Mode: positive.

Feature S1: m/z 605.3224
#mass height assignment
159.103 604 C8H15O3+
215.090 1106
223.080 921 C15H11O2+
241.072 1213
243.150 822
271.232 4204 C16H31O3+
279.087 4387
297.199 1724
335.158 10000
343.143 624
353.254 643
437.282 466
493.331 2170
549.283 7222
-> Likely Bis (2,4-di-tert-butylphenyl) pentaerythritol diphosphite, CC(C)(C)c1ccc(OP2OCC3(CO2)COP(Oc2ccc(C(C)(C)C)cc2C(C)(C)C)OC3)c(C(C)(C)C)c1 (C33H50O6P2, [M+H]+). Class: Benzene and substituted derivatives. A better scan would help confirm this. Confidence 0.73. It comes off at 29.0 min.
Possible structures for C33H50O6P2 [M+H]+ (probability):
Bis (2,4-di-tert-butylphenyl) pentaerythritol diphosphite, CC(C)(C)c1ccc(OP2OCC3(CO2)COP(Oc2ccc(C(C)(C)C)cc2C(C)(C)C)OC3)c(C(C)(C)C)c1, p=73%
none of these, p=27%

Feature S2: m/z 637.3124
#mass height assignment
337.027 522
393.091 1489 C15H23O8P2+
469.122 336
525.186 3113 C25H35O8P2+
581.250 10000 C29H43O8P2+
637.313 1781 C33H51O8P2+ precursor
-> Tentative composition C33H51O8P2+. This ion alone may not settle the call. Confidence 0.60. It comes off at 30.9 min.

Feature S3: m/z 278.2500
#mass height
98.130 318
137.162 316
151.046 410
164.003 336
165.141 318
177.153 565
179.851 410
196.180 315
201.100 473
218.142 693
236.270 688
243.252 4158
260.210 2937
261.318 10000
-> Tentative composition C16H33NNaO+. This ion alone may not settle the call. Some main peaks are unassigned, so the spectrum may be mixed. It comes off at 29.3 min.

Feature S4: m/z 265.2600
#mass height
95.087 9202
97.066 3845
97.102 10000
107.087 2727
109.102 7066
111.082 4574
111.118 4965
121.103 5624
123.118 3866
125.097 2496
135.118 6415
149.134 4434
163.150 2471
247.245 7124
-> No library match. Formula: undetermined. It comes off at 30.8 min.

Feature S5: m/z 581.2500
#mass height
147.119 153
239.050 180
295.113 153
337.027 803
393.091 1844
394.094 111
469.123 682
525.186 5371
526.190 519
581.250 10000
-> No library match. Tentative formulas, best first: C25H41O15+ (score 0.42, explains 96%). Mass differences fit C4H8 to 525.186. It comes off at 29.3 min.

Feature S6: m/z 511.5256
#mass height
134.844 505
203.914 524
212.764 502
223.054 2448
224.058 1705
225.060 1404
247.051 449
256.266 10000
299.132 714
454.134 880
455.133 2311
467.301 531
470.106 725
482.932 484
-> The ion at 256.266 would be the monomer if this is a proton-bound dimer. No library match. Tentative formulas, best first: C32H67N2O2+ (score 0.29, explains 39%). It comes off at 30.3 min.

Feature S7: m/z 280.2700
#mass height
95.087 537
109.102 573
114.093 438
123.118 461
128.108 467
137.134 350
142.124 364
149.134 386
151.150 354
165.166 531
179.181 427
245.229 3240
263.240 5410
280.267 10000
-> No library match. Formula: undetermined. It comes off at 32.5 min.

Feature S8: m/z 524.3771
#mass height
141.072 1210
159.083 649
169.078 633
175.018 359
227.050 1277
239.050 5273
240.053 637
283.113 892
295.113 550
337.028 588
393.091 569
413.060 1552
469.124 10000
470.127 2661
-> Composition C26H55NO7P+; not identified further. Some main peaks are unassigned, so the spectrum may be mixed. It comes off at 30.2 min.

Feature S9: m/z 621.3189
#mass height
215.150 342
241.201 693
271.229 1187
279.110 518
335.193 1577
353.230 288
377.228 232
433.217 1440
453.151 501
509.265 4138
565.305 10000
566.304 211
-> Composition C33H51O7P2+; not identified further. A better scan would help confirm this. It comes off at 30.2 min.

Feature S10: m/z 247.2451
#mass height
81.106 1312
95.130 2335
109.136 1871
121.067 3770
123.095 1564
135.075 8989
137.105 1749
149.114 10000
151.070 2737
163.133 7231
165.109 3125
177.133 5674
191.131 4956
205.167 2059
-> Composition C18H31+; not identified further. A better scan would help confirm this. Some main peaks are unassigned, so the spectrum may be mixed. It comes off at 31.0 min.

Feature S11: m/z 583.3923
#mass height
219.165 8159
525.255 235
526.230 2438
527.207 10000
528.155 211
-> Tentative composition C33H51N4O5+. This ion alone may not settle the call. Some main peaks are unassigned, so the spectrum may be mixed. It comes off at 30.0 min.

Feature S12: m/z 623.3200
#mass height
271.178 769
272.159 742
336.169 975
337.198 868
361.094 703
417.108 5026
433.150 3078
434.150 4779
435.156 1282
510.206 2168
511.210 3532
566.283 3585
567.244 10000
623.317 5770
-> Tentative composition C33H51O7P2+. The selected precursor is its M+2 isotope peak. It comes off at 28.8 min.

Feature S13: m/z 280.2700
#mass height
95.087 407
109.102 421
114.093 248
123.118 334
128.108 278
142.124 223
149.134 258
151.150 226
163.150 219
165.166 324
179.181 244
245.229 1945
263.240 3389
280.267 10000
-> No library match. Formula: undetermined. It comes off at 30.2 min.

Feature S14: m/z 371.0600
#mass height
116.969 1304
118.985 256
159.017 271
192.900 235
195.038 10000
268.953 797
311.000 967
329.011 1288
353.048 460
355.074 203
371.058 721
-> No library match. Tentative formulas, best first: C10H15N2O13+ (score 0.30, explains 82%). It comes off at 32.8 min.

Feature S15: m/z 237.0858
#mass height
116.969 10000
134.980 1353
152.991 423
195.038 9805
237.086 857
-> Likely calcium adduct ion: CaC8H21O3S+. Confidence 0.93. It comes off at 28.9 min.

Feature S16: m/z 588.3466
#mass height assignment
152.008 2559 C3H3N3NaO3+
219.177 1990 C15H23O+ from *Cc1cc(C(C)(C)C)c(O)c(C(C)(C)C)c1
241.159 626
370.178 4668
588.348 10000 C33H47N3NaO5+ precursor
-> Likely CC(C)(C)c1cc(Cn2c(=O)[nH]c(=O)n(Cc3cc(C(C)(C)C)c(O)c(C(C)(C)C)c3)c2=O)cc(C(C)(C)C)c1O (C33H47N3O5, [M+Na]+). Confidence 0.75. It comes off at 29.4 min.
Possible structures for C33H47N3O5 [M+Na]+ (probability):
CC(C)(C)c1cc(Cn2c(=O)[nH]c(=O)n(Cc3cc(C(C)(C)C)c(O)c(C(C)(C)C)c3)c2=O)cc(C(C)(C)C)c1O, p=75%
none of these, p=25%

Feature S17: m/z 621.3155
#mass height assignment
215.131 514 C11H19O4+
241.183 800 C14H25O3+
271.208 1711 C19H27O+
279.125 665
295.132 242
335.173 1736
351.234 224
377.126 659
433.174 3965 C23H31O4P2+
434.253 295
453.150 685
509.203 4980
564.659 589
565.290 10000 C30H47O6P2+
-> Likely formula C33H50O7P2 ([M+H]+, ion C33H51O7P2+). A better scan would help confirm this. Confidence 0.89. It comes off at 31.2 min.
Possible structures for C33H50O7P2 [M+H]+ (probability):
CC(C)(C)c1ccc(OP2OCC3(CO2)COP(=O)(Oc2ccc(C(C)(C)C)cc2C(C)(C)C)OC3)c(C(C)(C)C)c1, p=29%
CC(C)(C)c1ccc(OP2(=O)OCC3(CO2)COP(=O)(c2ccc(C(C)(C)C)cc2C(C)(C)C)OC3)c(C(C)(C)C)c1 (in silico), p=3%
none of these, p=68%

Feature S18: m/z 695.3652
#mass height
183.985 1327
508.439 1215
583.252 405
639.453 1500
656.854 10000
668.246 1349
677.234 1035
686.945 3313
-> Tentative composition C35H57N2O8P2+. This ion alone may not settle the call. Some main peaks are unassigned, so the spectrum may be mixed. It comes off at 30.9 min.

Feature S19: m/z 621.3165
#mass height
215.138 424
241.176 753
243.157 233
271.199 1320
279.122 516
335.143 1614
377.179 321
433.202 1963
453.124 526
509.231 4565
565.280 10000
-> Composition C33H51O7P2+; not identified further. A better scan would help confirm this. It comes off at 33.4 min.

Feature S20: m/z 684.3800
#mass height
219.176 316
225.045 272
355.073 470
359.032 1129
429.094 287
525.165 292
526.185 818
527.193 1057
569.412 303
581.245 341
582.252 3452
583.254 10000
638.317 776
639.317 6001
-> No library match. Tentative formulas, best first: C38H54NO10+ (score 0.21, explains 88%). It comes off at 30.1 min.

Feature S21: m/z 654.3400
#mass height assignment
90.987 278
271.204 245
414.840 281
470.805 309
494.097 333
509.124 330
525.174 1683
526.164 393
533.515 275
560.493 304
581.248 10000 C29H43O8P2+
583.243 402
636.875 285
637.312 7583 C33H51O8P2+
-> Tentative composition C33H54NO8P2+. Confidence 0.58. It comes off at 30.9 min.
Possible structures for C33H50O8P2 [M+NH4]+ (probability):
CC(C)(C)c1ccc(OP2(=O)OCC3(CO2)COP(=O)(Oc2ccc(C(C)(C)C)cc2C(C)(C)C)OC3)c(C(C)(C)C)c1, p=17%
none of these, p=83%

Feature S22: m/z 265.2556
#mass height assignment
95.087 754 C7H11+
97.066 233 C6H9O+
97.102 1014 C7H13+
109.102 575 C8H13+
111.082 322 C7H11O+
111.118 597 C8H15+
121.103 389 C9H13+
123.118 338 C9H15+
135.118 550 C10H15+
137.134 237 C10H17+
149.134 464 C11H17+
163.150 290 C12H19+
247.245 1630 C18H31+
265.256 10000 C18H33O+ precursor
-> Composition C18H33O+; not identified further. Confidence 1.00. It comes off at 32.5 min.

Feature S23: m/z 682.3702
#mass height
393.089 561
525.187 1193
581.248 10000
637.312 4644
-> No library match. Tentative formulas, best first: C31H56NO15+ (score 0.26, explains 84%). Mass differences fit C2H7N to 637.312. It comes off at 31.1 min.

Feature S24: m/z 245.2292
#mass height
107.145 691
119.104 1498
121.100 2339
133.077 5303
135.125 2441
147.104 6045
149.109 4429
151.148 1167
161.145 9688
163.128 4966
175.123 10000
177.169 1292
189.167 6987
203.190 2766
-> Tentative composition C18H29+. A better scan would help confirm this. Some main peaks are unassigned, so the spectrum may be mixed. It comes off at 29.2 min.

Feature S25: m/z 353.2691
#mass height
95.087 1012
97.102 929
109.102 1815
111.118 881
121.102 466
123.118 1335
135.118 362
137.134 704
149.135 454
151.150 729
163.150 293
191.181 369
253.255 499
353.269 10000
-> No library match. Tentative formulas, best first: C21H37O4+ (score 0.39, explains 96%). By mass alone: 163.150 C12H19+, 149.135 C11H17+, 111.118 C8H15+, 97.102 C7H13+. It comes off at 32.2 min.

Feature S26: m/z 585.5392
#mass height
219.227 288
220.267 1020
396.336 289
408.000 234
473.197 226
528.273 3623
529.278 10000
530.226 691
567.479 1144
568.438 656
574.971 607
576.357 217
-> Tentative composition C36H70N2NaO2+. This ion alone may not settle the call. Some main peaks are unassigned, so the spectrum may be mixed. It comes off at 31.1 min.

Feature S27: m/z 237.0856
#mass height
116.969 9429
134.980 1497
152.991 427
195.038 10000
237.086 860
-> Likely calcium adduct ion: CaC8H21O3S+. Confidence 0.93. It comes off at 33.5 min.

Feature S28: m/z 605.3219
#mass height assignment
159.067 675
215.099 800
223.068 1129
241.099 1239 C12H18O3P+
243.236 504 C15H31O2+
271.172 4810
279.097 4314
297.123 1647
335.162 10000
353.232 536
399.124 422
437.196 779
493.218 2375
549.302 6719
-> Likely Bis (2,4-di-tert-butylphenyl) pentaerythritol diphosphite, CC(C)(C)c1ccc(OP2OCC3(CO2)COP(Oc2ccc(C(C)(C)C)cc2C(C)(C)C)OC3)c(C(C)(C)C)c1 (C33H50O6P2, [M+H]+). Class: Benzene and substituted derivatives. A better scan would help confirm this. Confidence 0.73. It comes off at 33.6 min.
Possible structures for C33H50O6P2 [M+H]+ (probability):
Bis (2,4-di-tert-butylphenyl) pentaerythritol diphosphite, CC(C)(C)c1ccc(OP2OCC3(CO2)COP(Oc2ccc(C(C)(C)C)cc2C(C)(C)C)OC3)c(C(C)(C)C)c1, p=73%
none of these, p=27%

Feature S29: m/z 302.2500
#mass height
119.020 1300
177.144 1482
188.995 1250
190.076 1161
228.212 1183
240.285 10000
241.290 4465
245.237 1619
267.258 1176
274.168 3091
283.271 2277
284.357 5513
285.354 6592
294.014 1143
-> Composition C18H33NNaO+; not identified further. This ion alone may not settle the call. Some main peaks are unassigned, so the spectrum may be mixed. It comes off at 29.9 min.

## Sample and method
Organism: Mus musculus
MS platform: LTQ Orbitrap Velos
Preparation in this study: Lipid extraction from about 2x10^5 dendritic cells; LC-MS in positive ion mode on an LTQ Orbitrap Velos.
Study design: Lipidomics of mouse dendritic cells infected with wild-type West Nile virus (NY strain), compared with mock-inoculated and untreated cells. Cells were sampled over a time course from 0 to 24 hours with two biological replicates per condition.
Material: dendritic cells
Time: 8 h
Method: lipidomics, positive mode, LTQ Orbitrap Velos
Treatment: mock inoculum
Dataset: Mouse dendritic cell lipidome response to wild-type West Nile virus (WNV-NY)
